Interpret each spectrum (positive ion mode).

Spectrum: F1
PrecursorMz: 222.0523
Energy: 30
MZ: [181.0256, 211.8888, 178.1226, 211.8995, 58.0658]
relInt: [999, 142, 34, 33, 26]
annotation: ["C5H10O5P+ loss of C2H3N", null, null, null, null]
Annotation: Best ion formula, uncertain: C7H13NO5P+. A better scan would help confirm this. Confidence 0.78. Elutes at 0.8 min.

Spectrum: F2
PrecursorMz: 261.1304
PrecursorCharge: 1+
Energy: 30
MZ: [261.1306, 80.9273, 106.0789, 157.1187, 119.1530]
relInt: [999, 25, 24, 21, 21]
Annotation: Ion formula C10H22NaO6+; adduct and structure open. Another ion of the same compound would help confirm this. The spectrum may be mixed. Elutes at 0.8 min.

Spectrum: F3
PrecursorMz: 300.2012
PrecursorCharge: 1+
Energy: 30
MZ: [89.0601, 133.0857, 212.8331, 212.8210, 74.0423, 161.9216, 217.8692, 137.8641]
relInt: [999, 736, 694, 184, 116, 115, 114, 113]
annotation: ["C4H9O2+", "C6H13O3+", null, null, null, null, null, null]
Annotation: Best ion formula, uncertain: C12H30NO7+. Confidence 0.58. Elutes at 0.8 min.
Structure candidates for C12H26O7 [M+NH4]+, most likely first: Hexaethylene glycol, OCCOCCOCCOCCOCCOCCO 0.47 | other 0.53

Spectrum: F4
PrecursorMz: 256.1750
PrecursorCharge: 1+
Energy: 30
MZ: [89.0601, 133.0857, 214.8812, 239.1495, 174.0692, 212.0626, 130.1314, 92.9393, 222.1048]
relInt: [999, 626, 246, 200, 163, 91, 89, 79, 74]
annotation: ["C4H9O2+", "C6H13O3+", null, "C10H23O6+ loss of NH3", null, null, null, null, null]
Annotation: Likely pentaethylene glycol, OCCOCCOCCOCCOCCO (C10H22O6, [M+NH4]+). Confidence 0.86. Elutes at 0.8 min.
Structure candidates for C10H22O6 [M+NH4]+, most likely first: pentaethylene glycol, OCCOCCOCCOCCOCCO 0.86 | other 0.14

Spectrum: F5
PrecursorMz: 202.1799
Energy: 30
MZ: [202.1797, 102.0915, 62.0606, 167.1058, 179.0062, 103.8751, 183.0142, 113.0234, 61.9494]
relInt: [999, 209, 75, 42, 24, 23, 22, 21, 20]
annotation: ["C11H24NO2+ precursor", "C5H12NO+", "C2H8NO+", null, null, null, null, null, null]
Annotation: [M+H]+ of C11H23NO2; a weak lead is 4-Hydroxy-1-(2-hydroxyethyl)-2,2,6,6-tetramethylpiperidine, CC1(C)CC(O)CC(C)(C)N1CCO or something close to it. This spectrum alone may not be enough to confirm it. Confidence 0.57. Elutes at 0.8 min.
Structure candidates for C11H23NO2 [M+H]+, most likely first: 4-Hydroxy-1-(2-hydroxyethyl)-2,2,6,6-tetramethylpiperidine, CC1(C)CC(O)CC(C)(C)N1CCO 0.41 | other 0.59

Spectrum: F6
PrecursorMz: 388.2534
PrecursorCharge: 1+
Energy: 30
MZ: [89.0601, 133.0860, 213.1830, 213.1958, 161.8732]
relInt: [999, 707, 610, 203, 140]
annotation: ["C4H9O2+", "C6H13O3+", null, null, null]
Annotation: [M+NH4]+ of C16H34O9; best candidate, uncertain: Octaethylene glycol, OCCOCCOCCOCCOCCOCCOCCOCCO. Confidence 0.65. Elutes at 0.8 min.
Structure candidates for C16H34O9 [M+NH4]+, most likely first: Octaethylene glycol, OCCOCCOCCOCCOCCOCCOCCOCCO 0.65 | other 0.35

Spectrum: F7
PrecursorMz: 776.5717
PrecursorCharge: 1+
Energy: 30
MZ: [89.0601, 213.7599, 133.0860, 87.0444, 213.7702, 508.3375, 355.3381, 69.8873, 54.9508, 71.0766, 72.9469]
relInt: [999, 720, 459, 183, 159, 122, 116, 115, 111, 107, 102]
annotation: ["C4H9O2+", null, "C6H13O3+", "C4H7O2+", null, null, null, null, null, null, null]
Annotation: Best ion formula, uncertain: C38H82NO14+. This spectrum alone may not be enough to confirm it. Confidence 0.73. Elutes at 0.9 min.
Structure candidates for C38H78O14 [M+NH4]+, most likely first: CCCCCCCCCCCCOCCOCCOCCOCCOCCOCCOCCOCCOCCOCCOCCOCCOCCO 0.23 | other 0.77

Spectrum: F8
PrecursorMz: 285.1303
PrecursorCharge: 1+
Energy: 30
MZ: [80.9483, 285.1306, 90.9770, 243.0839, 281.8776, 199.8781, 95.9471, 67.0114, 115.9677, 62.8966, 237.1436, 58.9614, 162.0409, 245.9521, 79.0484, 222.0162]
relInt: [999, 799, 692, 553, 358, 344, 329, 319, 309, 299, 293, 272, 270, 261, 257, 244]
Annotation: Mass differences fit C3H6 to 243.0839. Formula: undetermined. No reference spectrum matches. Elutes at 0.9 min.

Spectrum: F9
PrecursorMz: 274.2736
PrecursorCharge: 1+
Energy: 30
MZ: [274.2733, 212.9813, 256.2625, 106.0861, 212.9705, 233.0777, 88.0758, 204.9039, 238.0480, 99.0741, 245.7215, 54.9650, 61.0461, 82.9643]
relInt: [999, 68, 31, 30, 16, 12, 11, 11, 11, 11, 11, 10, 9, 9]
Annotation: Best ion formula, uncertain: C16H36NO2+. Elutes at 0.9 min.

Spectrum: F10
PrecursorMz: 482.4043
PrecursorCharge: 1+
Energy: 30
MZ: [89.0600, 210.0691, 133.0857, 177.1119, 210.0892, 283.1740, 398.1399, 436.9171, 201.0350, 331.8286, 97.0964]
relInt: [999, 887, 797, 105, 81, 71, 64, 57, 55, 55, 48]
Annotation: Likely formula C25H52O7 ([M+NH4]+, ion C25H56NO7+). Likely class: Organooxygen compounds. A better scan would help confirm this. Confidence 0.92. Elutes at 0.9 min.
Structure candidates for C25H52O7 [M+NH4]+, most likely first: CCCCCCCCCCCCCOCCOCCOCCOCCOCCOCCO 0.45 | other 0.55

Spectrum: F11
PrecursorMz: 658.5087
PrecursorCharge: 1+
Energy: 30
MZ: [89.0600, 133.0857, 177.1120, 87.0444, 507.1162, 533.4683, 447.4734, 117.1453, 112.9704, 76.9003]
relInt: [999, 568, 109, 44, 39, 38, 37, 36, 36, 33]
annotation: ["C4H9O2+", "C6H13O3+", "C8H17O4+", "C4H7O2+", null, null, null, null, null, null]
Annotation: Likely formula C33H68O11 ([M+NH4]+, ion C33H72NO11+). Likely class: Organooxygen compounds. Confidence 0.77. Elutes at 0.9 min.
Structure candidates for C33H68O11 [M+NH4]+, most likely first: C13-Alcohol-10-ethoxylate, CCCCCCCCCCCCCOCCOCCOCCOCCOCCOCCOCCOCCOCCOCCO 0.15 | CCCCCCCCCCCC(C)OCCOCCOCCOCCOCCOCCOCCOCCOCCOCCO 0.15 | CC(C)CCCCCCCCCCOCCOCCOCCOCCOCCOCCOCCOCCOCCOCCO 0.05 | other 0.65

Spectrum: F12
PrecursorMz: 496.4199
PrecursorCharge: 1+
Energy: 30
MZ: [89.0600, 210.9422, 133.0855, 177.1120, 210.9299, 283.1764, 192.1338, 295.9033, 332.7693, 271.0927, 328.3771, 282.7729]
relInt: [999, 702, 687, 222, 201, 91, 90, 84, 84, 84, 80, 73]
annotation: [null, null, null, null, null, "C12H27O7+", null, null, null, null, null, null]
Annotation: Best ion formula, uncertain: C26H58NO7+. This spectrum alone may not be enough to confirm it. Confidence 0.82. Elutes at 0.9 min.
Structure candidates for C26H54O7 [M+NH4]+, most likely first: 3,6,9,12,15,18-Hexaoxadotriacontan-1-ol, CCCCCCCCCCCCCCOCCOCCOCCOCCOCCOCCO 0.27 | other 0.73

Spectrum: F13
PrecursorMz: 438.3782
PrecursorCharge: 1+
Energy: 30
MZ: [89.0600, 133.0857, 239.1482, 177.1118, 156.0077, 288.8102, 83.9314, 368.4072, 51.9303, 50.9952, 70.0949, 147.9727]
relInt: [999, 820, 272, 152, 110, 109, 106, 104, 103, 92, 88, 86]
annotation: [null, null, "C10H23O6+", null, null, null, null, null, null, null, null, null]
Annotation: [M+NH4]+ of C23H48O6; a weak lead is 2-[2-[2-[2-(2-tridecoxyethoxy)ethoxy]ethoxy]ethoxy]ethanol, CCCCCCCCCCCCCOCCOCCOCCOCCOCCO or something close to it. Confidence 0.52. Elutes at 0.9 min.
Structure candidates for C23H48O6 [M+NH4]+, most likely first: 2-[2-[2-[2-(2-tridecoxyethoxy)ethoxy]ethoxy]ethoxy]ethanol, CCCCCCCCCCCCCOCCOCCOCCOCCOCCO 0.25 | other 0.75

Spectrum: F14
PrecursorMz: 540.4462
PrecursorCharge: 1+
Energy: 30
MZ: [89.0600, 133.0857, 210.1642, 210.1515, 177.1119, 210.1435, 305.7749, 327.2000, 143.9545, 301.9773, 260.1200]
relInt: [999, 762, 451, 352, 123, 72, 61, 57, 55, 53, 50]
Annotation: Best ion formula, uncertain: C28H62NO8+. A better scan would help confirm this. Confidence 0.70. Elutes at 0.9 min.
Structure candidates for C28H58O8 [M+NH4]+, most likely first: CCCCCCCCCCCCCCOCCOCCOCCOCCOCCOCCOCCO 0.18 | CCCCCCCCOCC(O)COCCOCCOCCOCC(O)COCCCCCCCC 0.03 | other 0.79

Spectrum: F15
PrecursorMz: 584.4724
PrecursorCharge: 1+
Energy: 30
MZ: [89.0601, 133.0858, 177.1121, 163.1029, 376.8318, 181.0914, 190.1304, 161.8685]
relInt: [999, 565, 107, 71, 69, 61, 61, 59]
annotation: ["C4H9O2+", "C6H13O3+", "C8H17O4+", null, null, null, null, null]
Annotation: [M+NH4]+ of C30H62O9; a weak lead is CCCCCCCCCCCCCCOCCOCCOCCOCCOCCOCCOCCOCCO or something close to it. Confidence 0.52. Elutes at 0.9 min.
Structure candidates for C30H62O9 [M+NH4]+, most likely first: CCCCCCCCCCCCCCOCCOCCOCCOCCOCCOCCOCCOCCO 0.35 | other 0.65

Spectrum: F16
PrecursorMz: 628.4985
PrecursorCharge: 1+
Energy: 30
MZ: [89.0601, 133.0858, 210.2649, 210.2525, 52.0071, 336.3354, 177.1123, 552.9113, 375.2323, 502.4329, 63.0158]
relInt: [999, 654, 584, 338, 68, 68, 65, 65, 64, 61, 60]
annotation: ["C4H9O2+", "C6H13O3+", null, null, null, null, "C8H17O4+", null, null, null, null]
Annotation: Best ion formula, uncertain: C32H70NO10+. This spectrum alone may not be enough to confirm it. Confidence 0.82. Elutes at 0.9 min.
Structure candidates for C32H66O10 [M+NH4]+, most likely first: CCCCCCCCOCC(C)OCC(C)OCC(C)OCC(C)OCC(C)OCC(C)OCCOCCOCCO (in silico) 0.15 | other 0.85

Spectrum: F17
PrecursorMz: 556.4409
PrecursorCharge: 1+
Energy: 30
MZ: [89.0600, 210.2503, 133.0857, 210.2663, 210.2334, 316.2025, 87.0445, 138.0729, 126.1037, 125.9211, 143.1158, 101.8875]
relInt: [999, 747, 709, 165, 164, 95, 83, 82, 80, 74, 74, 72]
annotation: ["C4H9O2+", null, "C6H13O3+", null, null, null, "C4H7O2+", null, null, null, null, null]
Annotation: [M+NH4]+ of C28H58O9; a weak lead is Octaethylene glycol monododecyl ether, CCCCCCCCCCCCOCCOCCOCCOCCOCCOCCOCCOCCO or something close to it. Likely class: Organooxygen compounds. Confidence 0.53. Elutes at 0.9 min.
Structure candidates for C28H58O9 [M+NH4]+, most likely first: Octaethylene glycol monododecyl ether, CCCCCCCCCCCCOCCOCCOCCOCCOCCOCCOCCOCCO 0.39 | CCCCCCOCCOCCOCCOCCOCCOCCOCCOCCOCCCCCC 0.09 | CCCCCCCOCCOCCOCCOCCOCCOCCOCCOCCOCCCCC 0.08 | other 0.44

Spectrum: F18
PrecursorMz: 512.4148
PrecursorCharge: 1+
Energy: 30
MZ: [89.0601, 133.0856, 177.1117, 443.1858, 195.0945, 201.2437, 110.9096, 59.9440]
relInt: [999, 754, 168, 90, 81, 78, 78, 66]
annotation: ["C4H9O2+", "C6H13O3+", "C8H17O4+", null, null, null, null, null]
Annotation: [M+NH4]+ of C26H54O8; a weak lead is Dodecylheptaglycol, CCCCCCCCCCCCOCCOCCOCCOCCOCCOCCOCCO or something close to it. Confidence 0.52. Elutes at 0.9 min.
Structure candidates for C26H54O8 [M+NH4]+, most likely first: Dodecylheptaglycol, CCCCCCCCCCCCOCCOCCOCCOCCOCCOCCOCCO 0.34 | other 0.66

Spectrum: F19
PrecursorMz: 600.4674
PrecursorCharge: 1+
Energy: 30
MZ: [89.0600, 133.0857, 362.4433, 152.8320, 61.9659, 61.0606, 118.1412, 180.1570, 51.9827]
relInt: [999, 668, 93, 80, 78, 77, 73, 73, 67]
annotation: ["C4H9O2+", "C6H13O3+", null, null, null, null, null, null, null]
Annotation: [M+NH4]+ of C30H62O10; a weak lead is Polidocanol, CCCCCCCCCCCCOCCOCCOCCOCCOCCOCCOCCOCCOCCO or something close to it. Likely class: Organooxygen compounds. Confidence 0.56. Elutes at 0.9 min.
Structure candidates for C30H62O10 [M+NH4]+, most likely first: Polidocanol, CCCCCCCCCCCCOCCOCCOCCOCCOCCOCCOCCOCCOCCO 0.56 | CCCCCCOCCOCCOCCOCCOCCOCCOCCOCCOCCOCCCCCC 0.13 | CCCCCCCOCCOCCOCCOCCOCCOCCOCCOCCOCCOCCCCC 0.09 | CCCCCCCCOCCOCCOCCOCCOCCOCCOCCOCCOCCOCCCC 0.03 | other 0.19

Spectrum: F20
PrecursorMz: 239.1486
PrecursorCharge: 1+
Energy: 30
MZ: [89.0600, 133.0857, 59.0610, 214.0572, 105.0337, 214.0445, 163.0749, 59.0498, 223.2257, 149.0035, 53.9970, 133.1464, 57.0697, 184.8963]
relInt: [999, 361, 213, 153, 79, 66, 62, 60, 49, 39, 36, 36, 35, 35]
annotation: ["C4H9O2+", "C6H13O3+", null, null, "C7H5O+", null, null, "C3H7O+", null, null, null, null, null, null]
Annotation: [M+H]+ of C10H22O6; best candidate, uncertain: pentaethylene glycol, OCCOCCOCCOCCOCCO. Confidence 0.57. Elutes at 0.9 min.
Structure candidates for C10H22O6 [M+H]+, most likely first: pentaethylene glycol, OCCOCCOCCOCCOCCO 0.57 | other 0.43

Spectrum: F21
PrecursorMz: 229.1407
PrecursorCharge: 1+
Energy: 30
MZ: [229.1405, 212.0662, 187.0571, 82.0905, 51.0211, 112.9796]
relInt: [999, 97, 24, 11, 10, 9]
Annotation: Ion formula C10H22NaO4+; adduct and structure open. Another ion of the same compound would help confirm this. Elutes at 0.9 min.

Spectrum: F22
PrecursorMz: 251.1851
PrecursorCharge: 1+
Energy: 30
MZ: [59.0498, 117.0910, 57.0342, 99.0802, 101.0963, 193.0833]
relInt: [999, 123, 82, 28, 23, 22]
annotation: ["C3H7O+", "C6H13O2+", "C3H5O+", null, null, null]
Annotation: [M+H]+ of C12H26O5; best candidate, uncertain: Tetrapropylene glycol, CC(O)COC(C)COC(C)COC(C)CO. Confidence 0.52. Elutes at 0.9 min.
Structure candidates for C12H26O5 [M+H]+, most likely first: Tetrapropylene glycol, CC(O)COC(C)COC(C)COC(C)CO 0.52 | CC(O)COCC(C)OC(C)COCC(C)O 0.07 | 1-[2-[2-(2-hydroxypropoxy)propoxy]propoxy]propan-2-ol, CC(O)COCC(C)OCC(C)OCC(C)O 0.06 | 3-[3-[3-(3-hydroxypropoxy)propoxy]propoxy]propan-1-ol, OCCCOCCCOCCCOCCCO 0.04 | other 0.31

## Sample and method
MS platform: Thermo Q Exactive HF-X Orbitrap
Sample metadata: run type: pooled QC; method: reversed phase C30, polarity switching; sample source: Plasma VLDL Fraction; material: Blood (plasma); chromatography: Reversed phase; Thermo Accucore C30 (150 x 2.1 mm, 2.6 µm)
Project: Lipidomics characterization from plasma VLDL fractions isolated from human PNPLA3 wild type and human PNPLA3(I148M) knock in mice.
